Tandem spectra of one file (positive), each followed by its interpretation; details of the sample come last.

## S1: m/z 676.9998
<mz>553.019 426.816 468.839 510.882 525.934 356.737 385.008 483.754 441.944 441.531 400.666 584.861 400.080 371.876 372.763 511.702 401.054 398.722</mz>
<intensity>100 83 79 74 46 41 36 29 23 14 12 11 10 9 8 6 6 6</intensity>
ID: Reads as inorganic or metal-containing ion. Estimated probability 0.65. RT 1701 s.

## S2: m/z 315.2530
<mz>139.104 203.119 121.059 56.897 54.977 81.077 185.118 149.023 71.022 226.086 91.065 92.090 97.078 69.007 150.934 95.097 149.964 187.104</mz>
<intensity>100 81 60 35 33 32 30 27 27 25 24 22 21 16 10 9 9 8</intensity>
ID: Best ion formula, uncertain: C18H35O4+. Some main peaks are unassigned, so the spectrum may be mixed. RT 1703 s.

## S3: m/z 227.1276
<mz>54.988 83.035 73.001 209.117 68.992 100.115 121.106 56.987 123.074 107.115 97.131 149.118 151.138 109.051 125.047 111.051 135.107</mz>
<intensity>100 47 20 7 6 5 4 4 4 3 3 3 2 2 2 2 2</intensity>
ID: Ion formula C12H19O4+; adduct and structure open. This scan alone may not settle the call. Some main peaks are unassigned, so the spectrum may be mixed. RT 1701 s.

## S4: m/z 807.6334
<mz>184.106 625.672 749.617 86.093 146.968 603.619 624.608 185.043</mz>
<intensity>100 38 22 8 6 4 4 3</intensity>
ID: Probably SM 40:2;O2, C45H89N2O6P, as [M+Na]+. This scan alone may not settle the call. Estimated probability 0.86. RT 1701 s.
Fragment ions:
- 749.617: C44H87NaO5P+ (loss of CH2N2O)
- 603.619: C40H79N2O+

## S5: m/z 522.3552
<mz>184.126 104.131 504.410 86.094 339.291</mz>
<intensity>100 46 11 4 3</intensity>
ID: Best ion formula, uncertain: C26H53NO7P+. This scan alone may not settle the call. RT 1702 s.

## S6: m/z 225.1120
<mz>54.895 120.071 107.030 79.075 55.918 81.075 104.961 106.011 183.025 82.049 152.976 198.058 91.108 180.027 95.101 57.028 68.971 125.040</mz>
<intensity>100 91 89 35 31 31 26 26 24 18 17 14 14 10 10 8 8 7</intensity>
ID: Ion formula C12H17O4+; adduct and structure open. This scan alone may not settle the call. Some main peaks are unassigned, so the spectrum may be mixed. RT 1701 s.

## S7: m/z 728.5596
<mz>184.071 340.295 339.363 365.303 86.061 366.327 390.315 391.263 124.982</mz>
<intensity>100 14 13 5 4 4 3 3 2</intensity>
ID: Best ion formula, uncertain: C41H79NO7P+. RT 1701 s.

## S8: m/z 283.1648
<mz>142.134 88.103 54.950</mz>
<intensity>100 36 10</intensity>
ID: Best ion formula, uncertain: C14H23N2O4+. This scan alone may not settle the call. Estimated probability 0.73. RT 1700 s.
Chance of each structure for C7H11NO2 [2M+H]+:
- 1-morpholin-4-ylprop-2-en-1-one, C=CC(=O)N1CCOCC1 24%
- not listed 76%

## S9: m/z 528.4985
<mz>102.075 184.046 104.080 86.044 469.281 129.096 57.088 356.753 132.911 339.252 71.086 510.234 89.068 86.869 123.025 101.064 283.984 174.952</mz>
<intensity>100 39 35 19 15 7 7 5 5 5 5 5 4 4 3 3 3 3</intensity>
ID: Best ion formula, uncertain: C32H66NO4+. RT 1705 s.

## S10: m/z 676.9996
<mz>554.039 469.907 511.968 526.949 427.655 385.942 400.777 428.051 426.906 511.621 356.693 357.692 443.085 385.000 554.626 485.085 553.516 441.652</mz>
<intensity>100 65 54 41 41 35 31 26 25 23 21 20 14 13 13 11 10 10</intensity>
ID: Reads as inorganic or metal-containing ion. Estimated probability 0.65. RT 1702 s.

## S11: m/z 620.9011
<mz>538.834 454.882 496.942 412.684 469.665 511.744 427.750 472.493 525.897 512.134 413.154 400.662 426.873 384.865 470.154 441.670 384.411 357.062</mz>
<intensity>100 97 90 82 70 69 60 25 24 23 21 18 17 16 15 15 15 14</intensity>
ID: Reads as inorganic or metal-containing ion. Estimated probability 0.65. RT 1701 s.

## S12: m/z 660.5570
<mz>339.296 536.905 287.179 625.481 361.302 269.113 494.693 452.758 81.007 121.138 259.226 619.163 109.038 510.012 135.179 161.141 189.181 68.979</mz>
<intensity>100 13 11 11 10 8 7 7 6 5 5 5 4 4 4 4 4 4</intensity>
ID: Ion formula C41H74NO5+; adduct and structure open. This scan alone may not settle the call. Some main peaks are unassigned, so the spectrum may be mixed. RT 1703 s.

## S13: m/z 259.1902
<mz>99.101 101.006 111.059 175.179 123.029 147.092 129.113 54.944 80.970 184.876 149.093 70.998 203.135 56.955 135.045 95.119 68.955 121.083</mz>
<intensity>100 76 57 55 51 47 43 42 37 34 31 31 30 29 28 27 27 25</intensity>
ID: No confident match or formula. RT 1705 s.

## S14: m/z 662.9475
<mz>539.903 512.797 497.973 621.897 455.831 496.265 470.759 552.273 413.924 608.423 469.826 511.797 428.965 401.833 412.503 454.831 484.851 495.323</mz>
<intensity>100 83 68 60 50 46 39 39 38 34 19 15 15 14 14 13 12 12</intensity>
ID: Reads as inorganic or metal-containing ion. Estimated probability 0.65. RT 1700 s.

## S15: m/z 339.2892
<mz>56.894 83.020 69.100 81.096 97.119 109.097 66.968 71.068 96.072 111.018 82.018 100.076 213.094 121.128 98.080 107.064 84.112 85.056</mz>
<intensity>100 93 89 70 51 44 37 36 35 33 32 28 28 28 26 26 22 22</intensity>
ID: Ion formula C21H39O3+; adduct and structure open. This scan alone may not settle the call. Some main peaks are unassigned, so the spectrum may be mixed. RT 1701 s.

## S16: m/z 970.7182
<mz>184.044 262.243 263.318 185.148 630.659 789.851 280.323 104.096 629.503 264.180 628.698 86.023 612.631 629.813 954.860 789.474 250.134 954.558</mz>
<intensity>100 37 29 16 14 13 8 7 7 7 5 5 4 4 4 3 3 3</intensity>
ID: Ion formula C54H100NO13+; adduct and structure open. This scan alone may not settle the call. RT 1703 s.

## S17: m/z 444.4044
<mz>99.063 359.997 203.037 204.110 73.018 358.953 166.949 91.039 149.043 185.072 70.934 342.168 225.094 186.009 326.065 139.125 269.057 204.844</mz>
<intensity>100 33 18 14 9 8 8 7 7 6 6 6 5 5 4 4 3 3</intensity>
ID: Best ion formula, uncertain: C26H54NO4+. Some main peaks are unassigned, so the spectrum may be mixed. RT 1705 s.

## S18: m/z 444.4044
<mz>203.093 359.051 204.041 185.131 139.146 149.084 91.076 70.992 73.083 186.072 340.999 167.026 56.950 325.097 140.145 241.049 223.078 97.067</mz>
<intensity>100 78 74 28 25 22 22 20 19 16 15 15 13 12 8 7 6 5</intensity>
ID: Best ion formula, uncertain: C26H54NO4+. RT 1700 s.

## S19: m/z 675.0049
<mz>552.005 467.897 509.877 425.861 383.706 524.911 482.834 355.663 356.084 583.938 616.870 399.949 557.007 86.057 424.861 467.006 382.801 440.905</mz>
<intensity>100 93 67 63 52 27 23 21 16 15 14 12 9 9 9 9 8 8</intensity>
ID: Reads as inorganic or metal-containing ion. Estimated probability 0.65. RT 1703 s.

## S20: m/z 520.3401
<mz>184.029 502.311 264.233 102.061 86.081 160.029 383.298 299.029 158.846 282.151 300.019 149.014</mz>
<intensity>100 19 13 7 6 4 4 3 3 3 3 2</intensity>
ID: Ion formula C26H51NO7P+; adduct and structure open. This scan alone may not settle the call. RT 1703 s.

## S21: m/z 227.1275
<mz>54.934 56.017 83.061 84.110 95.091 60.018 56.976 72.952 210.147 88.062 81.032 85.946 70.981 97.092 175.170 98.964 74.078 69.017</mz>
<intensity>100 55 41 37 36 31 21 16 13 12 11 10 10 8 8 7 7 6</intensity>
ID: Ion formula C12H19O4+; adduct and structure open. This scan alone may not settle the call. Some main peaks are unassigned, so the spectrum may be mixed. RT 1703 s.

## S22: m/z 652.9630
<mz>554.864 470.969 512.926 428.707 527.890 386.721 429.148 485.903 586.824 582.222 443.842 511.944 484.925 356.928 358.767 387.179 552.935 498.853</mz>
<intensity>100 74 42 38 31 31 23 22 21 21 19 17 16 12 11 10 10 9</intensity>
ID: Reads as inorganic or metal-containing ion. Estimated probability 0.65. RT 1700 s.

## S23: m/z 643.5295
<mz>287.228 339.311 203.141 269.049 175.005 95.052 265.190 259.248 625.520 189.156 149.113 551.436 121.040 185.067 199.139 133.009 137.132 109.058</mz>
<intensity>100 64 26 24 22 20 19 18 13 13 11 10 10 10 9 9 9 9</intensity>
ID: Ion formula C41H71O5+; adduct and structure open. This scan alone may not settle the call. Some main peaks are unassigned, so the spectrum may be mixed. RT 1700 s.

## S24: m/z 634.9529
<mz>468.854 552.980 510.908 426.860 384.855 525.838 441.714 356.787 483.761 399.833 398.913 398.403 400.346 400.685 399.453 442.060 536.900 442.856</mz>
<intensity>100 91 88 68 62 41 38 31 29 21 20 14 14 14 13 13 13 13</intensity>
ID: Reads as inorganic or metal-containing ion. Estimated probability 0.65. RT 1705 s.

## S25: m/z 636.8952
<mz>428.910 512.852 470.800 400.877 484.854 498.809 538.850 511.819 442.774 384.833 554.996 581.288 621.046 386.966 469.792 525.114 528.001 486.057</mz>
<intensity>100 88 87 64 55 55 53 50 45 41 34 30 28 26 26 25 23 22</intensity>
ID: Reads as inorganic or metal-containing ion. Estimated probability 0.65. RT 1702 s.

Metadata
Organism or sample type: Homo sapiens
Instrument: Orbitrap Eclipse
Preparation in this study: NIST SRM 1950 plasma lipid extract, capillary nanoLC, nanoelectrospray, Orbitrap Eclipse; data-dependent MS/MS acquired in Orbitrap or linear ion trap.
Method: MS/MS in quadrupole linear ion trap
Material: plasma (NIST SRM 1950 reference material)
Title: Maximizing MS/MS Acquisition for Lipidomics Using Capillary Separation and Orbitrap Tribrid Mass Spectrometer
Tags: lipidomics, nanoLC, tribrid instrument
